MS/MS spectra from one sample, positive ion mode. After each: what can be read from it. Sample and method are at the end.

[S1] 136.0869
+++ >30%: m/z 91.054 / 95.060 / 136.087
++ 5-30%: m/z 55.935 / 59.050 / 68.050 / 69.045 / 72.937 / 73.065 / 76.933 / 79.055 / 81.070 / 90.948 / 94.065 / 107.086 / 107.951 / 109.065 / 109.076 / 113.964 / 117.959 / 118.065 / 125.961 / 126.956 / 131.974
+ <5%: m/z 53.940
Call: Ion formula C7H10N3+; adduct and structure open. Observed at 3 s.

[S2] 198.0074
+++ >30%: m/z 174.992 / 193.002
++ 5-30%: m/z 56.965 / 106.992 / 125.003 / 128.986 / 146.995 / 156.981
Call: Reads as calcium adduct ion (CaC6H8NO4+). Observed at 23 s.

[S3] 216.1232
+++ >30%: m/z 156.102 [C8H14NO2+] / 174.991 / 193.002 / 198.112 [C10H16NO3+] / 216.123 [C10H18NO4+ (precursor)]
++ 5-30%: m/z 56.965 / 70.065 [C4H8N+] / 87.044 [C4H7O2+] / 101.060 [C5H9O2+] / 128.070 [C6H10NO2+] / 130.086 [C6H12NO2+] / 156.981 / 170.117 [C9H16NO2+]
+ <5%: m/z 59.050 [C3H7O+]
Call: Ion C10H18NO4+, likely [M+H]+ of C10H17NO4; structure open. Observed at 21 s.

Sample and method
MS platform: Q Exactive
Preparation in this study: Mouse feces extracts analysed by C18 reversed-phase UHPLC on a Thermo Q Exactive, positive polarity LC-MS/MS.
Run type: standard
Title: SEED - Fpr1
Keywords: Type 2 Diabetes, High Fat Diet, Metabolomics, Fpr1
